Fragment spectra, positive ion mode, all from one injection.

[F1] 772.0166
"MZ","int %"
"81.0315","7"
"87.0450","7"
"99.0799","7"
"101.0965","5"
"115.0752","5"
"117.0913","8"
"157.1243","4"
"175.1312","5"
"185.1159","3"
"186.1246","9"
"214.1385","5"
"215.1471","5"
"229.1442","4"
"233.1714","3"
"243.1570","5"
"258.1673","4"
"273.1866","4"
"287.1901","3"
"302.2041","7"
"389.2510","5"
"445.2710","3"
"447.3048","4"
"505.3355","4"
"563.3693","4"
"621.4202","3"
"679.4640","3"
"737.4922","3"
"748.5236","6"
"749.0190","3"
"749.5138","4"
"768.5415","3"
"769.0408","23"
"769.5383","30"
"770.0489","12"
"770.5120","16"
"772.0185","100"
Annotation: Fragments with one fitting formula: 117.0913 C6H13O2+, 115.0752 C6H11O2+, 99.0799 C6H11O+. RT 521 s.

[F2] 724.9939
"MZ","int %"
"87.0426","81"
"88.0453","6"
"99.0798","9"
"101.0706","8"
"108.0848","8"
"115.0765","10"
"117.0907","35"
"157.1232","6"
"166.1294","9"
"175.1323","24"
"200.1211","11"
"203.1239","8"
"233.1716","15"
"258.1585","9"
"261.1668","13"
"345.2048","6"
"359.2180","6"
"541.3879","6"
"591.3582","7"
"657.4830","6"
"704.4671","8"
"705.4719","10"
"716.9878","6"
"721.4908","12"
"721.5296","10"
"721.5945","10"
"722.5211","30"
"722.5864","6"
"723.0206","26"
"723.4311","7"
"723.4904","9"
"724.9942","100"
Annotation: Fragments with one fitting formula: 117.0907 C6H13O2+, 101.0706 C4H9N2O+, 99.0798 C6H11O+. RT 515 s.

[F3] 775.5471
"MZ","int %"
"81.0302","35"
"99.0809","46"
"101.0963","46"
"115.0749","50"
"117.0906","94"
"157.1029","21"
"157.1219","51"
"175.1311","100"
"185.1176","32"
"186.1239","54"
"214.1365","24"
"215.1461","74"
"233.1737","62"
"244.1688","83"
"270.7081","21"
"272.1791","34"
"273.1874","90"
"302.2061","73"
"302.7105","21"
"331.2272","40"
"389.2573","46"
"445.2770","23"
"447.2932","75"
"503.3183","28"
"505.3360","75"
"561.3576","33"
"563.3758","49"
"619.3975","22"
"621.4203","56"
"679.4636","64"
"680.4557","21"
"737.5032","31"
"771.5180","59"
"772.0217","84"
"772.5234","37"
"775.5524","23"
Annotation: Fragments with one fitting formula: 157.1219 C9H17O2+, 117.0906 C6H13O2+, 115.0749 C6H11O2+, 101.0963 C6H13O+. RT 518 s.

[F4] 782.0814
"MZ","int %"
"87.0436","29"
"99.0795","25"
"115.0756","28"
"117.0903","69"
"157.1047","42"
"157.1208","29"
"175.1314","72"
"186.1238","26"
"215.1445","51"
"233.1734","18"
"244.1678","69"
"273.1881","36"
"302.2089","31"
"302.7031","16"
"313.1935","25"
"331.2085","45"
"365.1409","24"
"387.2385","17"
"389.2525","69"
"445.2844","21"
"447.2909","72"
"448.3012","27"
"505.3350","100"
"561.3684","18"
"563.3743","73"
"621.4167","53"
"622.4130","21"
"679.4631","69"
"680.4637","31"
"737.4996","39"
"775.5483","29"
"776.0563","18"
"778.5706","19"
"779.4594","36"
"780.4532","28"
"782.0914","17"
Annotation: Fragments with one fitting formula: 115.0756 C6H11O2+, 87.0436 C4H7O2+. RT 517 s.

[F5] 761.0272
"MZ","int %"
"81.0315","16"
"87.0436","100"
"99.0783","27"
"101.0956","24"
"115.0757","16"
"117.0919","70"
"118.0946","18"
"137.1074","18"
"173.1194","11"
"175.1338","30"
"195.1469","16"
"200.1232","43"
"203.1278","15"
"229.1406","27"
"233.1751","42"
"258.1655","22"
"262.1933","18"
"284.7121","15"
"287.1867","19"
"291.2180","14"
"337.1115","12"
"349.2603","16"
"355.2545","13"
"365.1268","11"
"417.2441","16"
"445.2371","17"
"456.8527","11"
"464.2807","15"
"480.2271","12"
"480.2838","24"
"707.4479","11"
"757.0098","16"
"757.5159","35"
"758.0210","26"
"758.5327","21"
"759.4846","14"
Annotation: Fragments with one fitting formula: 137.1074 C8H13N2+, 101.0956 C6H13O+, 87.0436 C4H7O2+. RT 520 s.

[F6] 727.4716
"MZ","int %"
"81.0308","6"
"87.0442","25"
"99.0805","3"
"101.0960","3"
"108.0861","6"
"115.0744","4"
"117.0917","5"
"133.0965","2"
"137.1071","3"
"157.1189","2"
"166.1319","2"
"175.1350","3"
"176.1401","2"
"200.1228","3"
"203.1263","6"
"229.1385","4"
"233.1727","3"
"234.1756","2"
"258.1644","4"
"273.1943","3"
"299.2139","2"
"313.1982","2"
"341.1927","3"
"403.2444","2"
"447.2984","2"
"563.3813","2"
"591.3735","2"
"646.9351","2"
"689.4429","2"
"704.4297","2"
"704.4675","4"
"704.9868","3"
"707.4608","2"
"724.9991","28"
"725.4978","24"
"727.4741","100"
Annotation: Fragments with one fitting formula: 137.1071 C8H13N2+, 133.0965 C5H13N2O2+, 101.0960 C6H13O+, 99.0805 C6H11O+, 87.0442 C4H7O2+. RT 516 s.

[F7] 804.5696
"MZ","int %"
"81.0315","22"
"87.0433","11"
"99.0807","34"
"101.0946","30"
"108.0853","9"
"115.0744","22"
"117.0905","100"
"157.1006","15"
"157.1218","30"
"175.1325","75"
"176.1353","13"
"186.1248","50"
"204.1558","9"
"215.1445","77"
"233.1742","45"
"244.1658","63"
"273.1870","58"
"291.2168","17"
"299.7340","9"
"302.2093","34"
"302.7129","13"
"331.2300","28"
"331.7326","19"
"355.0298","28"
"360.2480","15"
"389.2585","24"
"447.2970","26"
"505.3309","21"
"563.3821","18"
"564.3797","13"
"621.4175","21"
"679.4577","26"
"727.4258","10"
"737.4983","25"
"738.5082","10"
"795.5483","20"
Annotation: Fragments with one fitting formula: 157.1218 C9H17O2+, 157.1006 C12H13+, 117.0905 C6H13O2+, 99.0807 C6H11O+. RT 524 s.

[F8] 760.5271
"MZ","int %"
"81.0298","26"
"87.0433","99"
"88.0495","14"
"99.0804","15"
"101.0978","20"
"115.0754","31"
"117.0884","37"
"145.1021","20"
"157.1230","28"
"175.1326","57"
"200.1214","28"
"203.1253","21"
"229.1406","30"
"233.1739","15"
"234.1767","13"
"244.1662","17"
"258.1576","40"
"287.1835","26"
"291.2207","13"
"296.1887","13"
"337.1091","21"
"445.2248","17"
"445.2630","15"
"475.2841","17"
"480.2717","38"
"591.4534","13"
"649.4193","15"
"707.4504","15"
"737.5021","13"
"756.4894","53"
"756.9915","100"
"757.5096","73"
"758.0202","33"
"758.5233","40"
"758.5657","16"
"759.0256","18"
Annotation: Fragments with one fitting formula: 115.0754 C6H11O2+, 99.0804 C6H11O+. RT 521 s.

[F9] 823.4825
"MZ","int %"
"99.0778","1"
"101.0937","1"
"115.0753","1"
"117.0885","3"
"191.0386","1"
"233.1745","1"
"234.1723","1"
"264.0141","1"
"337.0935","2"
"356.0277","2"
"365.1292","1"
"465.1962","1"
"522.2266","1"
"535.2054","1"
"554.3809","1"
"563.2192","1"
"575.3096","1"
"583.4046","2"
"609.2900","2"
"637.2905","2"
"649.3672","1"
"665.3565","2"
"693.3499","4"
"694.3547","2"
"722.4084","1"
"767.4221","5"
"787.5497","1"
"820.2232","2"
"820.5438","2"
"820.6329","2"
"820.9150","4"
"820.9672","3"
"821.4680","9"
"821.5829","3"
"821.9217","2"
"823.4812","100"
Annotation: Ion formula probably C42H72NaO14+. This scan alone may not settle the call. RT 523 s.

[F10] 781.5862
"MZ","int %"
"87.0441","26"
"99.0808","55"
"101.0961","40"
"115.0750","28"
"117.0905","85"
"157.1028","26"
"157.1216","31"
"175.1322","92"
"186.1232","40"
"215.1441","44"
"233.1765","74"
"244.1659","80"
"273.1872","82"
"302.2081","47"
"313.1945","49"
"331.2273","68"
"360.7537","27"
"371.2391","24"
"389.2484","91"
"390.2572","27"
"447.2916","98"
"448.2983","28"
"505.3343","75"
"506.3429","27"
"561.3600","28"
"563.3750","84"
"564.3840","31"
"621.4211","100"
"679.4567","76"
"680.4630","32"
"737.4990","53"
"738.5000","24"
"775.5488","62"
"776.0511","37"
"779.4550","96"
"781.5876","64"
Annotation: Ion formula probably C44H82N2O7P+. Another ion of the same compound would help confirm this. RT 515 s.

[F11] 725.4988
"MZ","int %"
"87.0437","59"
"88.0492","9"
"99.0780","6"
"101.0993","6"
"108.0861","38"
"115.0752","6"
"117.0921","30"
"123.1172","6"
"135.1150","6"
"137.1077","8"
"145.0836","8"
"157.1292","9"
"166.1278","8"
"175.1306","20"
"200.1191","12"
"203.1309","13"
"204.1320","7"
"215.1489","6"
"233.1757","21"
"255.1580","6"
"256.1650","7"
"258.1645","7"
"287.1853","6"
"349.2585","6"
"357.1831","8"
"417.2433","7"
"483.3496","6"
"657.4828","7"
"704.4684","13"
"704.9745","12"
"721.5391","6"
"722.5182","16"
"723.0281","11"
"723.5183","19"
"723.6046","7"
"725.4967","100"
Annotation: Fragments with one fitting formula: 115.0752 C6H11O2+, 87.0437 C4H7O2+. RT 517 s.

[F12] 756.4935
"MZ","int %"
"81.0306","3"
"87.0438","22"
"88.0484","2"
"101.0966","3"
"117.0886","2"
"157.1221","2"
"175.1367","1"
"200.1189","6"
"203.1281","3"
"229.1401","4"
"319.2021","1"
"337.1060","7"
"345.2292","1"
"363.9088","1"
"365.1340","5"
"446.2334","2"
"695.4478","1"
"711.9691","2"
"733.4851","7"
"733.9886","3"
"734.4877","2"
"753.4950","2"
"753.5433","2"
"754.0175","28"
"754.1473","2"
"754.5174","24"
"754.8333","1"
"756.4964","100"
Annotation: Fragments with one fitting formula: 157.1221 C9H17O2+, 87.0438 C4H7O2+. RT 525 s.

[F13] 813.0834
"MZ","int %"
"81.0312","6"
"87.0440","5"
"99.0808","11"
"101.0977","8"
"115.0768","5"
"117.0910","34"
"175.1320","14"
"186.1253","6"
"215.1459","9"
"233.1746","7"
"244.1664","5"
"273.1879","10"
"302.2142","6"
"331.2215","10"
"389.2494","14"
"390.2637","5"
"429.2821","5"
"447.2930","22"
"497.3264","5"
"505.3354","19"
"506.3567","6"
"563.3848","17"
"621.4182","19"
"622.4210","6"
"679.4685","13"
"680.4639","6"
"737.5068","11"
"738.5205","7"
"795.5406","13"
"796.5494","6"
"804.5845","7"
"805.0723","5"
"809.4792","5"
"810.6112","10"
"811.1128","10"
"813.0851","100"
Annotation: Fragments with one fitting formula: 117.0910 C6H13O2+, 99.0808 C6H11O+, 87.0440 C4H7O2+. RT 524 s.

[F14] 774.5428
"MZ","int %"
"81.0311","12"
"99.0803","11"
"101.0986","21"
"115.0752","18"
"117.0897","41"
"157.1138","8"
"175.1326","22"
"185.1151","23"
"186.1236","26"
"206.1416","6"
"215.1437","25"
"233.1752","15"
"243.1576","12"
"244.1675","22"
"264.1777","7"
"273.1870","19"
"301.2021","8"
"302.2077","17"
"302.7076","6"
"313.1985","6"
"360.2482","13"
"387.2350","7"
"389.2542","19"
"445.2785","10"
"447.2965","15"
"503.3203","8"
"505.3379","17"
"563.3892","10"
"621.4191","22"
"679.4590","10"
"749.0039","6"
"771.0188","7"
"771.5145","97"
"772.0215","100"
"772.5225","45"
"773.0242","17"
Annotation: Fragments with one fitting formula: 115.0752 C6H11O2+, 99.0803 C6H11O+. RT 519 s.

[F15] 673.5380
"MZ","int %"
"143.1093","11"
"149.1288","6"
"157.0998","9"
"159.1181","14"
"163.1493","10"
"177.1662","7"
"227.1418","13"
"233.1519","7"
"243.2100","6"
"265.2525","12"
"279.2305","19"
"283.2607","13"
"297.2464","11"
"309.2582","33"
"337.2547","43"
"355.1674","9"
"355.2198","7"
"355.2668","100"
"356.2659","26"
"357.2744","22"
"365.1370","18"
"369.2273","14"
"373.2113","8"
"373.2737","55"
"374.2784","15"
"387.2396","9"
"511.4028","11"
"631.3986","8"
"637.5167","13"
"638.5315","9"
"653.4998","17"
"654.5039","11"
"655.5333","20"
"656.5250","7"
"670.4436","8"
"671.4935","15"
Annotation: The ion is C42H73O6+. This scan alone may not settle the call. RT 518 s.

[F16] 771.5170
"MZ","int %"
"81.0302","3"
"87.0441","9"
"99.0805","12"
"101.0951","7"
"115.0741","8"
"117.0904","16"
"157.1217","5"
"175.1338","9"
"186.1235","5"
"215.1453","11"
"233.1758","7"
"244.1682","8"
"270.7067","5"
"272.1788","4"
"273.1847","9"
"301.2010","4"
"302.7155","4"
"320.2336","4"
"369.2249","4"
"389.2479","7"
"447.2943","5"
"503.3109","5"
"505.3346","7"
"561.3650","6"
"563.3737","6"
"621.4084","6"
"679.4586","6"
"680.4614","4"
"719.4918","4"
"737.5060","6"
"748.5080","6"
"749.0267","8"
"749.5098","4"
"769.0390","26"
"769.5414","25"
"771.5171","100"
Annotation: Ion formula probably C42H76O10P+. This spectrum alone may not be enough to confirm it. RT 520 s.

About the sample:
Sample origin: Homo sapiens
Instrument: maXis
Material: feces
Project: Danone fermentation study
